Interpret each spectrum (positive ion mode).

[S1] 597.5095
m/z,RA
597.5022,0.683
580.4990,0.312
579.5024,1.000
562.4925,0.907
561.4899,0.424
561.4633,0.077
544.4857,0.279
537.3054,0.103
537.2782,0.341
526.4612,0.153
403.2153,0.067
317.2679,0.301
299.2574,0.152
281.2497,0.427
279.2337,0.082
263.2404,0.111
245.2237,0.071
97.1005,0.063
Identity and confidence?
Best ion formula, uncertain: C36H69O6+. tR 3.0 min.

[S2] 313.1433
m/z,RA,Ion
313.1444,0.450,precursor
239.0714,0.020,
212.1399,0.028,
205.0872,0.254,
149.0230,1.000,C8H5O3+
121.0297,0.064,
100.1158,0.026,
91.0549,0.844,C7H7+
65.0428,0.024,
59.0647,0.030,
What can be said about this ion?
Likely Benzyl butyl phthalate, CCCCOC(=O)c1ccccc1C(=O)OCc1ccccc1 or a close isomer (C19H20O4, [M+H]+). Class: Benzene and substituted derivatives. tR 3.1 min.
Structure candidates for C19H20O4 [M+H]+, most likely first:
  45% Benzyl butyl phthalate, CCCCOC(=O)c1ccccc1C(=O)OCc1ccccc1
  55% other

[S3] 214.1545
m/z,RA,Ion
214.1546,1.000,precursor
197.1586,0.069,
197.1290,0.977,C10H17N2O2+ (loss of NH3)
172.9863,0.102,
172.1099,0.086,
172.0590,0.032,
155.0808,0.263,C7H11N2O2+ (loss of C3H9N)
154.9747,0.041,
154.1004,0.041,
131.0867,0.084,
128.0911,0.028,
127.0861,0.423,C6H11N2O+ (loss of C4H9NO)
113.9567,0.026,
113.0336,0.483,C4H5N2O2+
96.0915,0.032,
85.0406,0.149,
84.0809,0.060,C5H10N+
59.0619,0.025,
What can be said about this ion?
Best ion formula, uncertain: C10H20N3O2+. tR 3.4 min.

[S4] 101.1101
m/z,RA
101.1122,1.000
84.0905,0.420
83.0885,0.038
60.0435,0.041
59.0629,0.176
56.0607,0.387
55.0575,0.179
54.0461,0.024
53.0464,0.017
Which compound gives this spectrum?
Precursor loses C3H6 to 59.0629. No confident formula. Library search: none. tR 3.4 min.

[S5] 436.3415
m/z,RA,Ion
436.3416,1.000,precursor
419.3684,0.033,
419.3205,0.015,
401.3400,0.014,
391.2842,0.808,C24H39O4+ (loss of C2H7N)
335.2273,0.013,
327.0370,0.013,
279.1564,0.150,
271.9771,0.013,
261.1466,0.051,
223.1522,0.025,
167.0328,0.131,C8H7O4+
149.0220,0.648,
113.1356,0.023,
100.1145,0.016,
71.0887,0.039,
59.0618,0.023,
57.0731,0.017,
Identity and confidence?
Ion C26H46NO4+, likely [M+NH4]+ of C26H42O4; structure open. This scan alone may not settle the call. tR 3.5 min.

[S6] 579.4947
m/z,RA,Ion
579.4944,1.000,precursor
562.4992,0.109,
562.4088,0.048,
561.4844,0.772,C36H65O4+ (loss of H2O)
561.4044,0.085,
543.4633,0.112,
525.4693,0.070,
519.2597,0.035,
492.2896,0.045,
437.3669,0.043,
419.3878,0.042,C28H51O2+
419.3584,0.052,
417.3596,0.110,
321.2852,0.027,
279.2297,0.077,
184.0684,0.062,
100.1142,0.036,
59.0638,0.070,
What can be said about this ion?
Best ion formula, uncertain: C36H67O5+. This scan alone may not settle the call. tR 3.5 min.

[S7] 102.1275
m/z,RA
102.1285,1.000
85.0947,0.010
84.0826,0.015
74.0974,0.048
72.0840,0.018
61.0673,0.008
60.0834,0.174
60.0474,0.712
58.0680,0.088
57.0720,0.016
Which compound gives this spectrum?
Best ion formula, uncertain: C6H16N+. tR 3.6 min.

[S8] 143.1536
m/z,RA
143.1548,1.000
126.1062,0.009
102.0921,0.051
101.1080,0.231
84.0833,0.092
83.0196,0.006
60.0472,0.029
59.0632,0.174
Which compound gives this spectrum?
Ion C8H19N2+, likely [M+H]+ of C8H18N2; structure open. tR 3.8 min.

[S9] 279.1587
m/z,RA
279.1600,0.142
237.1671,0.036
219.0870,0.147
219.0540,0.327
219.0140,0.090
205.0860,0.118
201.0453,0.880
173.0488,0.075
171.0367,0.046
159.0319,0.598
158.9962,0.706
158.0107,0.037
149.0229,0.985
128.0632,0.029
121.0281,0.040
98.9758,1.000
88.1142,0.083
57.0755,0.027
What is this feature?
Best ion formula, uncertain: C16H23O4+. May be an in-source fragment. Much of the strong signal is not assigned to this ion. tR 4.0 min.

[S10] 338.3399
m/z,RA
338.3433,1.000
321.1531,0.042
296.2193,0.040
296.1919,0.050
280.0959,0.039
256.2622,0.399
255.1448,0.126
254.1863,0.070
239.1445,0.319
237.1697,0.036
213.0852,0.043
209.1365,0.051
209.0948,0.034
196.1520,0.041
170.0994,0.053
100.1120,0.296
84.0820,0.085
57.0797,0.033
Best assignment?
Best ion formula, uncertain: C22H44NO+. This scan alone may not settle the call. tR 4.2 min.

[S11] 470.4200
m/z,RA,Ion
470.4165,1.000,precursor
453.3942,0.029,C28H53O4+ (loss of NH3)
453.3393,0.033,
435.4198,0.026,
435.3932,0.041,
435.3297,0.018,
434.2775,0.011,
411.2521,0.010,
410.2945,0.102,
410.1995,0.010,
393.2549,0.016,
383.3321,0.037,
371.2347,0.022,
351.2527,0.132,
101.1095,0.023,
100.1125,0.533,C6H14N+
88.1140,0.036,
83.0861,0.063,C6H11+
What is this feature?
Composition C28H56NO4+; not identified further. This scan alone may not settle the call. tR 4.2 min.

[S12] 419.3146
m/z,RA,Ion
419.3159,1.000,precursor
363.1009,0.009,
337.1823,0.013,
293.1737,0.143,C17H25O4+
275.1634,0.168,C17H23O3+
167.0333,0.053,C8H7O4+
149.0230,0.645,C8H5O3+
147.1192,0.011,
127.1492,0.141,
121.0324,0.011,
85.1024,0.128,
71.0880,0.177,
57.0731,0.066,
Which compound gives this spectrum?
Composition C26H43O4+; not identified further. This scan alone may not settle the call. tR 4.6 min.
Structure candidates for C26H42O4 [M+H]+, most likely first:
  25% Diisononyl phthalate, CC(C)CCCCCCOC(=O)c1ccccc1C(=O)OCCCCCCC(C)C
  7% bis(3,4,4-trimethylhexyl) benzene-1,2-dicarboxylate, CCC(C)(C)C(C)CCOC(=O)c1ccccc1C(=O)OCCC(C)C(C)(C)CC
  7% bis(4,5-dimethylheptyl) benzene-1,2-dicarboxylate, CCC(C)C(C)CCCOC(=O)c1ccccc1C(=O)OCCCC(C)C(C)CC
  61% other

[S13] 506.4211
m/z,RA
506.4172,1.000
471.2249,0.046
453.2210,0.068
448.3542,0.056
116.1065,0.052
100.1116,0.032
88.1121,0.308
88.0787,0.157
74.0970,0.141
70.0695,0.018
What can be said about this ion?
By mass alone: 100.1116 C6H14N+, 88.1121 C5H14N+, 74.0970 C4H12N+. No confident formula. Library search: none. tR 5.0 min.

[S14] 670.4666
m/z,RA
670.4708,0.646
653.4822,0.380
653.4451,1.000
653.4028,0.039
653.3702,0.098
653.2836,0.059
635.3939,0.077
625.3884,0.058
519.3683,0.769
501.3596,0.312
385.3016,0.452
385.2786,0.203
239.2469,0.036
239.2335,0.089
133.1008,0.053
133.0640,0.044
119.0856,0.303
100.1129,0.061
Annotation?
By mass alone: 133.1008 C10H13+, 119.0856 C9H11+, 100.1129 C6H14N+. No confident formula. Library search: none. tR 5.1 min.

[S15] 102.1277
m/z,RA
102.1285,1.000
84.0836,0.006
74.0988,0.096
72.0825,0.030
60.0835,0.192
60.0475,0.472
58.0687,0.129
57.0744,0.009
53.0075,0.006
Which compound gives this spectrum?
Best ion formula, uncertain: C6H16N+. tR 7.5 min.

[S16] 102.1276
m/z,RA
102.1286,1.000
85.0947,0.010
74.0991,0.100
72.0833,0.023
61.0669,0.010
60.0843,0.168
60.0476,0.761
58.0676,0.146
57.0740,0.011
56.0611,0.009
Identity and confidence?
Best ion formula, uncertain: C6H16N+. Much of the strong signal is not assigned to this ion. tR 7.6 min.

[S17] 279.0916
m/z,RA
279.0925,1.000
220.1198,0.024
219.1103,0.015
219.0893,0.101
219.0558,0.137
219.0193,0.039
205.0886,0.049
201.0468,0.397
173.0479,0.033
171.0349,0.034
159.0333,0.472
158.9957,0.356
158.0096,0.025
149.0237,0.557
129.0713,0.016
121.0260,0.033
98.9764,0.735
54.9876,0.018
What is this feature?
Likely metal adduct ion. tR 7.8 min.

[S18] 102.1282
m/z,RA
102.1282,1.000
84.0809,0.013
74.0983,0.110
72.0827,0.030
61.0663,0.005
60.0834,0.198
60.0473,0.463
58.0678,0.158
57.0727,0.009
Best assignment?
Best ion formula, uncertain: C6H16N+. tR 8.0 min.

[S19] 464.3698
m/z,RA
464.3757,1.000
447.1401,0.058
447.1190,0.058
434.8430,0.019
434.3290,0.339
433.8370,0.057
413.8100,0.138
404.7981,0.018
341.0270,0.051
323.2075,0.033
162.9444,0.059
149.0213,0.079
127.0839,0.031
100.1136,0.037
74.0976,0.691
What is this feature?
Best ion formula, uncertain: C28H50NO4+. This scan alone may not settle the call. tR 8.1 min.

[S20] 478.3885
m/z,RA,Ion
478.3867,0.741,precursor
457.8456,0.028,
428.3283,0.049,
427.8270,0.507,
427.3265,0.105,
418.8202,0.058,
418.3277,0.026,
395.2189,0.024,
391.2944,0.013,
391.2721,0.029,
371.1020,0.019,
297.1197,0.013,
264.2717,0.024,
244.1343,0.010,
162.9462,0.033,
100.1111,0.011,
88.1125,1.000,C5H14N+
88.0757,0.106,C4H10NO+
Identity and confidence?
Best ion formula, uncertain: C29H52NO4+. This scan alone may not settle the call. tR 8.2 min.

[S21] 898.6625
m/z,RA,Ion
898.6656,1.000,precursor
846.6636,0.024,
840.7305,0.007,
840.6890,0.007,
840.6591,0.017,
839.6506,0.007,
839.5899,0.156,C49H85NaO7P+ (loss of C3H9N)
838.6804,0.287,
837.6955,0.011,
817.1295,0.010,
815.6967,0.016,
779.6158,0.022,
779.5887,0.011,
778.6077,0.007,
715.5977,0.033,
655.6198,0.014,
654.6204,0.007,
184.0730,0.009,
What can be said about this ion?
Ion C52H94NNaO7P+, likely [M+Na]+ of C52H94NO7P; structure open. tR 8.2 min.

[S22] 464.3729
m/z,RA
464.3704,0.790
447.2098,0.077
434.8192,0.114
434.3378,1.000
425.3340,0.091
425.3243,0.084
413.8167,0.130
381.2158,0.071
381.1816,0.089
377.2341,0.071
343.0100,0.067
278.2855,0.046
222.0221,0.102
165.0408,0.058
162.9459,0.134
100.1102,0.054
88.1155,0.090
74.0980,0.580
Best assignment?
Best ion formula, uncertain: C28H50NO4+. This scan alone may not settle the call. tR 8.4 min.

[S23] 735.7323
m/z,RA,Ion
735.7321,0.329,precursor
636.6268,0.362,C41H82NO3+ (loss of C6H13N)
618.6169,1.000,C41H80NO2+
600.6065,0.085,
588.6047,0.020,
282.2791,0.015,
268.2625,0.013,
264.2676,0.092,C18H34N+
250.2520,0.086,C17H32N+
Annotation?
A weak lead: Cer 47:2;O2, C47H91NO3, [M+NH4]+. tR 8.7 min.

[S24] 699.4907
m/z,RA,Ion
699.4930,1.000,precursor
601.5175,0.220,C37H70NaO4+ (loss of H3PO4)
579.5355,0.174,
429.2396,0.007,
What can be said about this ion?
Ion C37H73NaO8P+, likely [M+Na]+ of C37H73O8P; structure open. Class: Glycerophospholipids. tR 11.1 min.

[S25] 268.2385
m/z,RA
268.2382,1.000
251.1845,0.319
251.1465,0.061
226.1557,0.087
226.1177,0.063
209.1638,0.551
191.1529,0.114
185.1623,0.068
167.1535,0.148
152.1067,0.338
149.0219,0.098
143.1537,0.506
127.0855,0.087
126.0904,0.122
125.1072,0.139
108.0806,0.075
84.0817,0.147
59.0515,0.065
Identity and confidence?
By mass alone: 167.1535 C10H19N2+, 143.1537 C8H19N2+, 125.1072 C7H13N2+, 108.0806 C7H10N+. Ranked ion formulas (unconfirmed): C15H30N3O+ (score 0.34, explains 59%). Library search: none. tR 15.3 min.

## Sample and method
Organism: Homo sapiens
Sample: clinical group: healthy control; treatment: peak exercise; material: plasma; method: reversed-phase LC-MS, positive mode, QTOF
Title: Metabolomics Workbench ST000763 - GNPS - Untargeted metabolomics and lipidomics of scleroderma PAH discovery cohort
